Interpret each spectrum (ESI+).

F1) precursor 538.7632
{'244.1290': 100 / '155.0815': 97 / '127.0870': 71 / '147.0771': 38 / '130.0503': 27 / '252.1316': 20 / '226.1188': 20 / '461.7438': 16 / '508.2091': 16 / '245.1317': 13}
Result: Low-mass fragments fit 147.0771 C5H11N2O3+, 130.0503 C5H8NO3+. Retention time: 1.9 min.

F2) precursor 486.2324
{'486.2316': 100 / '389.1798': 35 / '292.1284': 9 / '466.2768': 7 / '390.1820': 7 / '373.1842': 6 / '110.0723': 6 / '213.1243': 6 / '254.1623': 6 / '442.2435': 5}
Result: Losses from the precursor: CO2 to 442.2435. Retention time: 1.8 min.

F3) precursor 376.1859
{'213.1233': 100 / '136.0760': 98 [C8H10NO+] / '70.0654': 32 [C4H8N+] / '116.0716': 21 [C5H10NO2+] / '233.1274': 20 / '214.1270': 12 / '110.0714': 7 [C5H8N3+] / '91.0543': 6 [C7H7+] / '137.0788': 5 / '261.1210': 5}
Result: The ion is C19H26N3O5+. Likely class: Polypeptides. Retention time: 2.1 min.

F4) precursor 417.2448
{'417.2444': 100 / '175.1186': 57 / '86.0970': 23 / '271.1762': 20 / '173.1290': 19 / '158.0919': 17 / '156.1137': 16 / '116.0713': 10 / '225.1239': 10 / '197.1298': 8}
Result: Low-mass fragments fit 156.1137 C7H14N3O+, 116.0713 C5H10NO2+, 86.0970 C5H12N+. Commonly read as 86.0970 (leucine or isoleucine immonium), though other structures fit. Retention time: 2.0 min.

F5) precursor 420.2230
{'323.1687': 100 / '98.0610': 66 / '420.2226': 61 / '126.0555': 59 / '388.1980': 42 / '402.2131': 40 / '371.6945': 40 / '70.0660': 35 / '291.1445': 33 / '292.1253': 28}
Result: Losses from the precursor: H2O to 402.2131, CH4O to 388.1980. Low-mass fragments fit 126.0555 C6H8NO2+, 98.0610 C5H8NO+, 70.0660 C4H8N+. Commonly read as 70.0660 (proline immonium), though other structures fit. Retention time: 1.8 min.

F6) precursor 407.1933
{'136.0762': 100 [C8H10NO+] / '244.1297': 60 [C10H18N3O4+ loss of C9H9NO2] / '283.1768': 33 / '181.0972': 32 [C9H13N2O2+] / '380.2291': 28 / '129.1027': 27 [C6H13N2O+] / '186.1243': 24 [C8H16N3O2+] / '70.0659': 24 [C4H8N+] / '98.0610': 23 [C5H8NO+] / '126.0554': 23 [C6H8NO2+]}
Result: Tentatively Tyr-Gln-Pro, NC(=O)CCC(NC(=O)C(N)Cc1ccc(O)cc1)C(=O)N1CCCC1C(=O)O or a related isomer (C19H26N4O6, [M+H]+). Likely class: Carboxylic acids and derivatives. Retention time: 1.7 min.
Chance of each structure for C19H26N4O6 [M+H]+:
  Tyr-Gln-Pro, NC(=O)CCC(NC(=O)C(N)Cc1ccc(O)cc1)C(=O)N1CCCC1C(=O)O, p=0.55
  something else, p=0.45

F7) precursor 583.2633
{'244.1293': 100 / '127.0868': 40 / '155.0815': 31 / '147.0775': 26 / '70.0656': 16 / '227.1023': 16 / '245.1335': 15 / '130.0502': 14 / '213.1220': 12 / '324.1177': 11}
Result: Low-mass fragments fit 147.0775 C5H11N2O3+, 130.0502 C5H8NO3+, 70.0656 C4H8N+. Commonly read as 70.0656 (proline immonium), though other structures fit. Retention time: 2.1 min.

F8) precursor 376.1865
{'213.1234': 100 / '136.0758': 88 [C8H10NO+] / '70.0658': 27 [C4H8N+] / '116.0707': 26 [C5H10NO2+] / '233.1290': 21 [C13H17N2O2+ loss of C6H9NO3] / '214.1275': 12 / '261.1235': 9 / '137.0782': 7 / '197.1018': 5 / '91.0542': 4}
Result: The ion is C19H26N3O5+. Likely class: Polypeptides. Retention time: 2.0 min.

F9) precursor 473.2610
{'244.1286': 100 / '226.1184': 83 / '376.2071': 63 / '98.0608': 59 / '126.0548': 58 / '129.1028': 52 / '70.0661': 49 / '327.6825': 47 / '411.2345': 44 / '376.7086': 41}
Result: Low-mass fragments fit 129.1028 C6H13N2O+, 98.0608 C5H8NO+, 70.0661 C4H8N+. Commonly read as 70.0661 (proline immonium), though other structures fit. Retention time: 1.8 min.

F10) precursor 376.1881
{'213.1236': 100 / '136.0760': 68 [C8H10NO+] / '70.0662': 30 [C4H8N+] / '283.1403': 23 / '116.0707': 19 [C5H10NO2+] / '130.0500': 17 [C5H8NO3+] / '233.1273': 17 / '226.1187': 14 / '311.1340': 8 / '214.1265': 7}
Result: The ion is C19H26N3O5+. Likely class: Polypeptides. Retention time: 1.8 min.

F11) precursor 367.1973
{'127.0868': 100 [C6H11N2O+] / '155.0820': 77 [C7H11N2O2+] / '213.1235': 55 / '70.0667': 29 / '116.0722': 9 [C5H10NO2+] / '120.0798': 8 / '252.1346': 7 [C12H18N3O3+ loss of C5H9NO2] / '156.0829': 7 / '166.0880': 7 [C9H12NO2+] / '214.1263': 5}
Result: [M+H]+ of C17H26N4O5; probably NCC(=O)N1CCCC1C(=O)N1CCCC1C(=O)N1CCCC1C(=O)O or a near isomer. Likely class: Polypeptides. A better scan would help confirm this. Retention time: 1.8 min.
Chance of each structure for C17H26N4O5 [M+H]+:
  NCC(=O)N1CCCC1C(=O)N1CCCC1C(=O)N1CCCC1C(=O)O, p=0.70
  something else, p=0.30

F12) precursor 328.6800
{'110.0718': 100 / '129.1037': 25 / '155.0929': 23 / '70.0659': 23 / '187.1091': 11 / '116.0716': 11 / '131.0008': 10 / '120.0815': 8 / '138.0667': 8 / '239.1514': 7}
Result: Low-mass fragments fit 120.0815 C8H10N+, 116.0716 C5H10NO2+, 110.0718 C5H8N3+, 70.0659 C4H8N+. Commonly read as 110.0718 (histidine immonium), 70.0659 (proline immonium), though other structures fit. Retention time: 1.9 min.

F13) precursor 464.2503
{'155.0819': 100 [C7H11N2O2+] / '127.0869': 65 [C6H11N2O+] / '213.1240': 59 [C10H17N2O3+] / '310.1764': 48 / '252.1345': 22 / '195.1134': 10 [C10H15N2O2+] / '70.0659': 10 [C4H8N+] / '156.0846': 9 / '311.1792': 8 / '126.0554': 8 [C6H8NO2+]}
Result: [M+H]+ of C22H33N5O6; probably NCC(=O)N1CCCC1C(=O)N1CCCC1C(=O)N1CCCC1C(=O)N1CCCC1C(=O)O or a near isomer. Likely class: Polypeptides. Retention time: 1.8 min.
Chance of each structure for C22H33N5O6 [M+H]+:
  NCC(=O)N1CCCC1C(=O)N1CCCC1C(=O)N1CCCC1C(=O)N1CCCC1C(=O)O, p=0.74
  something else, p=0.26

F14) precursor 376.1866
{'213.1233': 100 / '136.0761': 90 [C8H10NO+] / '70.0663': 26 [C4H8N+] / '116.0704': 25 [C5H10NO2+] / '233.1265': 18 / '214.1265': 17 / '261.1230': 8 / '137.0788': 6 / '98.0607': 5 [C5H8NO+] / '198.1110': 5}
Result: The ion is C19H26N3O5+. Likely class: Polypeptides. Retention time: 2.0 min.

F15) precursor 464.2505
{'155.0819': 100 [C7H11N2O2+] / '127.0870': 60 [C6H11N2O+] / '213.1238': 59 [C10H17N2O3+] / '310.1765': 46 / '252.1346': 23 [C12H18N3O3+] / '195.1133': 11 [C10H15N2O2+] / '70.0658': 9 [C4H8N+] / '156.0847': 9 / '311.1794': 9 / '349.1875': 8 [C17H25N4O4+ loss of C5H9NO2]}
Result: [M+H]+ of C22H33N5O6; probably NCC(=O)N1CCCC1C(=O)N1CCCC1C(=O)N1CCCC1C(=O)N1CCCC1C(=O)O or a near isomer. Likely class: Polypeptides. Retention time: 1.7 min.
Chance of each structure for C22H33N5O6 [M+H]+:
  NCC(=O)N1CCCC1C(=O)N1CCCC1C(=O)N1CCCC1C(=O)N1CCCC1C(=O)O, p=0.74
  something else, p=0.26

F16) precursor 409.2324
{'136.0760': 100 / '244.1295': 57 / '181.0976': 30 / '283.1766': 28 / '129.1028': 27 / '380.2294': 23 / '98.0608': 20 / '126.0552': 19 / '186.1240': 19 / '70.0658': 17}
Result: Low-mass fragments fit 98.0608 C5H8NO+, 70.0658 C4H8N+. Commonly read as 70.0658 (proline immonium), though other structures fit. Retention time: 1.7 min.

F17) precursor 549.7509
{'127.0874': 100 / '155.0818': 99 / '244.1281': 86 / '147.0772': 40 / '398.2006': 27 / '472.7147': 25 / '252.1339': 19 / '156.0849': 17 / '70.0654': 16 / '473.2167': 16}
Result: Low-mass fragments fit 147.0772 C5H11N2O3+, 127.0874 C6H11N2O+, 70.0654 C4H8N+. Commonly read as 70.0654 (proline immonium), though other structures fit. Retention time: 2.0 min.

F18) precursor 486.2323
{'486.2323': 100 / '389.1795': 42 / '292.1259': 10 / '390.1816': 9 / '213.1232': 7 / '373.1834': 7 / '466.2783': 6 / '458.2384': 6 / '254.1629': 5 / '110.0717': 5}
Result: Ion formula probably C22H33N5NaO6+. Another ion of the same compound would help confirm this. Retention time: 1.8 min.

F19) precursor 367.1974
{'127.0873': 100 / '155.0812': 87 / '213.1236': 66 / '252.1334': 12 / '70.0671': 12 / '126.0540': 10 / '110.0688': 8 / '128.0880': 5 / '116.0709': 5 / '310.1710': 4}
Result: Ion formula probably C17H27N4O5+. A better scan would help confirm this. Retention time: 1.8 min.

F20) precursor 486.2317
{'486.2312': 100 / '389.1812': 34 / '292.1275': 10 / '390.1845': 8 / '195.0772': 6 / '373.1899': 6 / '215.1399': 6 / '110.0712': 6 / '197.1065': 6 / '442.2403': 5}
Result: Not annotated. Retention time: 1.9 min.

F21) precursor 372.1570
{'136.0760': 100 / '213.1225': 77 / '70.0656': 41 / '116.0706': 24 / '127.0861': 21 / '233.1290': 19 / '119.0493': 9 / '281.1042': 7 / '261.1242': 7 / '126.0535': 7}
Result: Low-mass fragments fit 116.0706 C5H10NO2+, 70.0656 C4H8N+. Commonly read as 70.0656 (proline immonium), though other structures fit. Retention time: 2.1 min.

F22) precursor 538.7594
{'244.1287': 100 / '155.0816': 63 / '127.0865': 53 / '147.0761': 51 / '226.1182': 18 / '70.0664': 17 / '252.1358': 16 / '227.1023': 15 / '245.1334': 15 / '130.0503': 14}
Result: Low-mass fragments fit 130.0503 C5H8NO3+. Retention time: 2.1 min.

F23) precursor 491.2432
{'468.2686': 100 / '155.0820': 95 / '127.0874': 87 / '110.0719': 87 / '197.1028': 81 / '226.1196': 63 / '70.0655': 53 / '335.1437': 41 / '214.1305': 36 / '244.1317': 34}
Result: Low-mass fragments fit 127.0874 C6H11N2O+, 110.0719 C5H8N3+, 70.0655 C4H8N+. Commonly read as 110.0719 (histidine immonium), 70.0655 (proline immonium), though other structures fit. Retention time: 1.9 min.

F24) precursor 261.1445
{'84.0448': 100 [C4H6NO+ loss of C7H15NO4] / '86.0970': 57 [C5H12N+ loss of C6H9NO5] / '131.0021': 44 / '149.0118': 35 / '142.0488': 22 / '70.0659': 18 [C4H8N+ loss of C7H13NO5] / '130.0493': 16 / '198.1118': 16 / '169.0872': 13 [C9H13O3+ loss of C2H8N2O2] / '244.1154': 12}
Result: Ion formula probably C11H21N2O5+. A better scan would help confirm this. Retention time: 1.8 min.
Chance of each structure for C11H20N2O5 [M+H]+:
  gamma-Glutamylleucine, CC(C)CC(NC(=O)CCC(N)C(=O)O)C(=O)O, p=0.28
  gamma-Glu-Ile, CCC(C)C(NC(=O)CCC(N)C(=O)O)C(=O)O, p=0.20
  Glu-Leu, CC(C)CC(NC(=O)C(N)CCC(=O)O)C(=O)O, p=0.03
  something else, p=0.49

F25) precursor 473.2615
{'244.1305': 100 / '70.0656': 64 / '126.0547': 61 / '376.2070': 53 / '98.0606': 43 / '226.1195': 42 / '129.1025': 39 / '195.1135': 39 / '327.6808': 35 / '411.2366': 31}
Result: Low-mass fragments fit 98.0606 C5H8NO+, 70.0656 C4H8N+. Commonly read as 70.0656 (proline immonium), though other structures fit. Retention time: 1.8 min.

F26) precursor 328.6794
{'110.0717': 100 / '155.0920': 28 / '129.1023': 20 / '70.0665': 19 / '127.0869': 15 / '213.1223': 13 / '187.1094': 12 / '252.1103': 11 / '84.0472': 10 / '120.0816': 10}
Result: Low-mass fragments fit 120.0816 C8H10N+, 110.0717 C5H8N3+. Commonly read as 110.0717 (histidine immonium), though other structures fit. Retention time: 1.9 min.

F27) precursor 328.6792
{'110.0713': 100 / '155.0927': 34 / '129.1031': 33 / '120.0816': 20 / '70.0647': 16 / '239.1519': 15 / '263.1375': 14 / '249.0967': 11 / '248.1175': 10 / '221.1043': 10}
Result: Low-mass fragments fit 120.0816 C8H10N+, 110.0713 C5H8N3+. Commonly read as 120.0816 (phenylalanine immonium), 110.0713 (histidine immonium), though other structures fit. Retention time: 2.0 min.

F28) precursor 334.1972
{'130.0866': 100 [C6H12NO2+] / '175.1073': 30 / '132.1019': 21 [C6H14NO2+] / '112.0771': 19 [C6H10NO+] / '195.1128': 19 / '233.1500': 18 [C10H21N2O4+ loss of C4H7NO2] / '136.0753': 17 / '157.0979': 16 [C7H13N2O2+ loss of C7H15NO4] / '173.0929': 14 [C7H13N2O3+ loss of C7H15NO3] / '254.1604': 14 [C10H24NO6+ loss of C4H4N2]}
Result: Tentatively Thr-Thr-Leu, CC(C)CC(NC(=O)C(NC(=O)C(N)C(C)O)C(C)O)C(=O)O or a related isomer (C14H27N3O6, [M+H]+). Retention time: 2.1 min.
Chance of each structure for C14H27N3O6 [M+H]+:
  Thr-Thr-Leu, CC(C)CC(NC(=O)C(NC(=O)C(N)C(C)O)C(C)O)C(=O)O, p=0.14
  Thr-Thr-Ile, CCC(C)C(NC(=O)C(NC(=O)C(N)C(C)O)C(C)O)C(=O)O, p=0.11
  something else, p=0.75

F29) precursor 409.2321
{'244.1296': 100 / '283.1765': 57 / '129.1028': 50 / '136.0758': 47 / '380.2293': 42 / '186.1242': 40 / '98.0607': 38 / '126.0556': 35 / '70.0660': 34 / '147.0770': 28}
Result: Low-mass fragments fit 147.0770 C5H11N2O3+, 126.0556 C6H8NO2+, 98.0607 C5H8NO+, 70.0660 C4H8N+. Commonly read as 70.0660 (proline immonium), though other structures fit. Retention time: 1.8 min.

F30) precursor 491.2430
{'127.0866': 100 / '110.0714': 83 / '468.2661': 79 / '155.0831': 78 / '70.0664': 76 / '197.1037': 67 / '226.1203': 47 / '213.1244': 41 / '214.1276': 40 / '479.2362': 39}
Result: Low-mass fragments fit 110.0714 C5H8N3+. Commonly read as 110.0714 (histidine immonium), though other structures fit. Retention time: 1.9 min.

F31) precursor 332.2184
{'86.0969': 100 [C5H12N+] / '110.0715': 32 [C5H8N3+] / '199.1802': 27 / '187.1097': 20 [C8H15N2O3+ loss of C7H15NO2] / '70.0661': 20 [C4H8N+] / '116.0710': 14 [C5H10NO2+] / '252.1075': 11 / '87.1009': 9 / '149.0593': 9 / '155.0822': 9 [C7H11N2O2+ loss of C8H19NO3]}
Result: Ion C15H30N3O5+, likely [M+H]+ of C15H29N3O5; structure open. A better scan would help confirm this. Retention time: 1.8 min.
Chance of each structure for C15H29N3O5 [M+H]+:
  Ile-Ile-Ser, CCC(C)C(N)C(=O)NC(C(=O)NC(CO)C(=O)O)C(C)CC, p=0.08
  Ile-Leu-Ser, CCC(C)C(N)C(=O)NC(CC(C)C)C(=O)NC(CO)C(=O)O, p=0.06
  Leu-Ile-Ser, CCC(C)C(NC(=O)C(N)CC(C)C)C(=O)NC(CO)C(=O)O, p=0.05
  Leu-Leu-Ser, CC(C)CC(N)C(=O)NC(CC(C)C)C(=O)NC(CO)C(=O)O, p=0.04
  something else, p=0.77

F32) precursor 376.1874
{'213.1231': 100 / '136.0762': 95 [C8H10NO+] / '70.0657': 36 [C4H8N+] / '283.1409': 29 / '116.0703': 26 [C5H10NO2+] / '233.1269': 22 / '130.0508': 14 [C5H8NO3+] / '226.1204': 12 [C10H16N3O3+ loss of C9H10O2] / '214.1276': 11 / '312.6868': 9}
Result: The ion is C19H26N3O5+. Likely class: Polypeptides. A better scan would help confirm this. Retention time: 1.8 min.

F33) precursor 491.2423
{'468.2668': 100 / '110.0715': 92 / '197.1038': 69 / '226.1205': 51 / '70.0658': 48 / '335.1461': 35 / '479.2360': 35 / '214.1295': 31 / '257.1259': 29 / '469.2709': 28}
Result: Low-mass fragments fit 110.0715 C5H8N3+, 70.0658 C4H8N+. Commonly read as 110.0715 (histidine immonium), 70.0658 (proline immonium), though other structures fit. Retention time: 2.0 min.

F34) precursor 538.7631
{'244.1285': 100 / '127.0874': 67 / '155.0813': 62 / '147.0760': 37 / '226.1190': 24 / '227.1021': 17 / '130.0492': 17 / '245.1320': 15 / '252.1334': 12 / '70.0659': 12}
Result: Low-mass fragments fit 127.0874 C6H11N2O+, 70.0659 C4H8N+. Retention time: 2.0 min.

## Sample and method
Species: Homo sapiens
MS platform: maXis
This injection: extract: methanol; treatment: before tooth brushing; time: time point 1; material: saliva
Project: SEED - Saliva Metabolomics
